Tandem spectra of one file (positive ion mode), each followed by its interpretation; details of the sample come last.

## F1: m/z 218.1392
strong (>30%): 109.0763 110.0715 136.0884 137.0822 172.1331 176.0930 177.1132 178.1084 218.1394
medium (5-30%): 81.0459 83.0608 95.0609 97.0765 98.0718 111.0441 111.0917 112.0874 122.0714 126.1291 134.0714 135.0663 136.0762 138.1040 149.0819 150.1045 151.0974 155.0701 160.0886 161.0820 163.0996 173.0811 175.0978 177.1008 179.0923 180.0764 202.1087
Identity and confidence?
Losses from the precursor: C3H6 to 176.0930, C2H7N to 173.0811, CH2O2 to 172.1331. Fragments: 177.1132 C8H17O4+, 137.0822 C5H13O4+. Best ion formula, uncertain: C10H20NO4+. Estimated probability 0.85. It comes off at 9.6 min.

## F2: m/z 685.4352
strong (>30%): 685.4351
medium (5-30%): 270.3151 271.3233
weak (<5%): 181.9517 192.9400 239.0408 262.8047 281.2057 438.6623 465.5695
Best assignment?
The ion is C42H63NaO4P+. This ion alone may not settle the call. It comes off at 9.6 min.

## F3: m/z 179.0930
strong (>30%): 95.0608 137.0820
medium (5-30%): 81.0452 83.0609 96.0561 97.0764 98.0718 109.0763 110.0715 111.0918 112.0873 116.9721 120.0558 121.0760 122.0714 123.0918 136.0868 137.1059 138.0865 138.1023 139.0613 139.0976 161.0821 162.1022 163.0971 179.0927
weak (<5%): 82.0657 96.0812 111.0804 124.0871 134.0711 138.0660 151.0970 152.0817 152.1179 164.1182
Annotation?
Losses from the precursor: C2H2O to 137.0820, HNCO to 136.0868. Main product ions: 137.0820 C6H9N4+, 136.0868 C7H10N3+, 95.0608 C5H7N2+. Likely formula C8H10N4O ([M+H]+, ion C8H11N4O+). Estimated probability 0.82. It comes off at 9.7 min.

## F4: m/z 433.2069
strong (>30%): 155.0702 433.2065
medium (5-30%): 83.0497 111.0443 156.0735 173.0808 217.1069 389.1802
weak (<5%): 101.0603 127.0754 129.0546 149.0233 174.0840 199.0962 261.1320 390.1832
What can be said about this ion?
Fragments: 173.0808 C8H13O4+, 155.0702 C8H11O3+. [M+H]+ of C20H32O10; best candidate, uncertain: 1,4,7,14,17,20-hexaoxacyclohexacosane-8,13,21,26-tetrone, O=C1CCCCC(=O)OCCOCCOC(=O)CCCCC(=O)OCCOCCO1. Class: Carboxylic acids and derivatives. Estimated probability 0.67. It comes off at 9.6 min.
Ranked candidates for C20H32O10 [M+H]+: 1,4,7,14,17,20-hexaoxacyclohexacosane-8,13,21,26-tetrone, O=C1CCCCC(=O)OCCOCCOC(=O)CCCCC(=O)OCCOCCO1 0.67; not listed 0.33

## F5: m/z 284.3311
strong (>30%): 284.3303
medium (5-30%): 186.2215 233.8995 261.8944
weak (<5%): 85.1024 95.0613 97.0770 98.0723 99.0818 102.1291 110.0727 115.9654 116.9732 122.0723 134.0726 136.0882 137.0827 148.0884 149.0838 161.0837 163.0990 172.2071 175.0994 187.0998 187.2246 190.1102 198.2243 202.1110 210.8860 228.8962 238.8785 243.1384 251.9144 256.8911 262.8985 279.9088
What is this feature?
Best ion formula, uncertain: C19H42N+. A better scan would help confirm this. Estimated probability 0.81. It comes off at 9.7 min.

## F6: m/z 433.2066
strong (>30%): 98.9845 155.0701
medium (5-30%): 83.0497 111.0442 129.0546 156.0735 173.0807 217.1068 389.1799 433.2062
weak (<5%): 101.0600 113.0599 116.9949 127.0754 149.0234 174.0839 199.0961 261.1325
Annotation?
Fragment formulas: 173.0807 C8H13O4+, 155.0701 C8H11O3+. [M+H]+ of C20H32O10; best candidate, uncertain: 1,4,7,14,17,20-hexaoxacyclohexacosane-8,13,21,26-tetrone, O=C1CCCCC(=O)OCCOCCOC(=O)CCCCC(=O)OCCOCCO1. Class: Carboxylic acids and derivatives. Estimated probability 0.64. It comes off at 9.7 min.
Ranked candidates for C20H32O10 [M+H]+: 1,4,7,14,17,20-hexaoxacyclohexacosane-8,13,21,26-tetrone, O=C1CCCCC(=O)OCCOCCOC(=O)CCCCC(=O)OCCOCCO1 0.64; not listed 0.36

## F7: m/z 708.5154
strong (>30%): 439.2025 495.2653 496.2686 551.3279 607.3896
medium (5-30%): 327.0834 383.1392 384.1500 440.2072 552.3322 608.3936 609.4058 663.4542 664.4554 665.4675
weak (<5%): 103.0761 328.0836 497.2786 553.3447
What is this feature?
Candidate ion formulas, none certain: C37H75NO9P+ 0.17. It comes off at 9.6 min.

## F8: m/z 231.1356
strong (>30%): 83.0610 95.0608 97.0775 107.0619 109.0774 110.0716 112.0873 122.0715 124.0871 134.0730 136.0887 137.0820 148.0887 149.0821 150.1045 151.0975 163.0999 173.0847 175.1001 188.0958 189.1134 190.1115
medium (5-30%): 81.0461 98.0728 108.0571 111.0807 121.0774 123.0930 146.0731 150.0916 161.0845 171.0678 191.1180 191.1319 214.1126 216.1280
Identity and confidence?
Fragments with one fitting formula: 109.0774 C6H9N2+, 97.0775 C5H9N2+, 81.0461 C4H5N2+. Candidate ion formulas, none certain: C11H15N6+ 0.63. It comes off at 9.6 min.

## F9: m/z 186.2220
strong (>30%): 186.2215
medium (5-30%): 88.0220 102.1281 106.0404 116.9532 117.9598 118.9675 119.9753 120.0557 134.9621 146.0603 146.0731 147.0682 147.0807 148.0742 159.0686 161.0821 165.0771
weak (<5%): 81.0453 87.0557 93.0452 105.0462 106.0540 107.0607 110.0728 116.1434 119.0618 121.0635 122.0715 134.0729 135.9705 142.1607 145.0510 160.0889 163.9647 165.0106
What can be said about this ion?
Fragment formulas: 142.1607 C9H20N+, 116.1434 C7H18N+, 102.1281 C6H16N+. Best ion formula, uncertain: C12H28N+. May be an in-source fragment. Some main peaks are unassigned, so the spectrum may be mixed. It comes off at 9.7 min.

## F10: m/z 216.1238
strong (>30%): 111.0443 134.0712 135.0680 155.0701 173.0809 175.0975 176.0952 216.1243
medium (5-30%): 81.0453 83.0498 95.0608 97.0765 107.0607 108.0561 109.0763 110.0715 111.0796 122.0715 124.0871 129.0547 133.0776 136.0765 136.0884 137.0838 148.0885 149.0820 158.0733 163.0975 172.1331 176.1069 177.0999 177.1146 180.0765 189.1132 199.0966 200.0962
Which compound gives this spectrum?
Losses from the precursor: NH3 to 199.0966, HCN to 189.1132. Best ion formula, uncertain: C11H14N5+. This ion alone may not settle the call. Estimated probability 0.84. It comes off at 9.7 min.

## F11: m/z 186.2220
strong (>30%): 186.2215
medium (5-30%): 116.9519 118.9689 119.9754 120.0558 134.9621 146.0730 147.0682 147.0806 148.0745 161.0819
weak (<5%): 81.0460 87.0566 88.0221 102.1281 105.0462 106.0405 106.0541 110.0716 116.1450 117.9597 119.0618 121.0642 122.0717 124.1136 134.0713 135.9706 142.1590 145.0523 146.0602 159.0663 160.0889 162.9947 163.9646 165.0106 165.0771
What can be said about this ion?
Peaks explained: 116.1450 C7H18N+, 102.1281 C6H16N+. Best ion formula, uncertain: C12H28N+. May be an in-source fragment. It comes off at 9.6 min.

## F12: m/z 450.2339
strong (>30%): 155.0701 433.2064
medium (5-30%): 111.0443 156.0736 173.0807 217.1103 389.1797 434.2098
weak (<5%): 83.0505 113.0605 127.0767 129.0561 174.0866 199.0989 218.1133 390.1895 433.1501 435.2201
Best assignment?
Losses from the precursor: NH3 to 433.2064. Assigned ions: 433.2064 C20H33O10+, 173.0807 C8H13O4+, 155.0701 C8H11O3+, 111.0443 C6H7O2+. [M+NH4]+ of C20H32O10, probably 1,4,7,14,17,20-hexaoxacyclohexacosane-8,13,21,26-tetrone, O=C1CCCCC(=O)OCCOCCOC(=O)CCCCC(=O)OCCOCCO1. Class: Carboxylic acids and derivatives. Estimated probability 0.74. It comes off at 9.7 min.
Ranked candidates for C20H32O10 [M+NH4]+: 1,4,7,14,17,20-hexaoxacyclohexacosane-8,13,21,26-tetrone, O=C1CCCCC(=O)OCCOCCOC(=O)CCCCC(=O)OCCOCCO1 0.74; not listed 0.26

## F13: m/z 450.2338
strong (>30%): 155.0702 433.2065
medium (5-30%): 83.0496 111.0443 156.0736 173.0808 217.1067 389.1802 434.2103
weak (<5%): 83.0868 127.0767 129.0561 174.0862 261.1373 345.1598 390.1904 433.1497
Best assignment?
Losses from the precursor: NH3 to 433.2065. [M+NH4]+ of C20H32O10, probably 1,4,7,14,17,20-hexaoxacyclohexacosane-8,13,21,26-tetrone, O=C1CCCCC(=O)OCCOCCOC(=O)CCCCC(=O)OCCOCCO1. Class: Carboxylic acids and derivatives. Estimated probability 0.74. It comes off at 9.6 min.
Ranked candidates for C20H32O10 [M+NH4]+: 1,4,7,14,17,20-hexaoxacyclohexacosane-8,13,21,26-tetrone, O=C1CCCCC(=O)OCCOCCOC(=O)CCCCC(=O)OCCOCCO1 0.74; not listed 0.26

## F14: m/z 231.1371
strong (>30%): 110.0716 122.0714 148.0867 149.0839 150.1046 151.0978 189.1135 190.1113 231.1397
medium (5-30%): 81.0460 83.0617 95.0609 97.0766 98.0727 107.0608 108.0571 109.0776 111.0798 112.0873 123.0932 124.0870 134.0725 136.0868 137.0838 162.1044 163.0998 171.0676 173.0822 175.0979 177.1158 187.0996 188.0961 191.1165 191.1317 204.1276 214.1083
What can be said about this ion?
Losses from the precursor: HCN to 204.1276. Candidate ion formulas, none certain: C11H15N6+ 0.50. If C11H15N6+: main product ions: 190.1113 C9H12N5+, 149.0839 C7H9N4+, 148.0867 C8H10N3+, 122.0714 C6H8N3+. It comes off at 9.7 min.

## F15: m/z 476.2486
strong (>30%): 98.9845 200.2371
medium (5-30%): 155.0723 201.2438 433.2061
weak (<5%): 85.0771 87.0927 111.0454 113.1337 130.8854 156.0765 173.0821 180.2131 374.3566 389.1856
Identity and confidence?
Candidate ion formulas, none certain: C20H39NNaO10+ 0.10. It comes off at 9.8 min.

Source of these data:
Species: Homo sapiens
Acquired on: Q Exactive
Preparation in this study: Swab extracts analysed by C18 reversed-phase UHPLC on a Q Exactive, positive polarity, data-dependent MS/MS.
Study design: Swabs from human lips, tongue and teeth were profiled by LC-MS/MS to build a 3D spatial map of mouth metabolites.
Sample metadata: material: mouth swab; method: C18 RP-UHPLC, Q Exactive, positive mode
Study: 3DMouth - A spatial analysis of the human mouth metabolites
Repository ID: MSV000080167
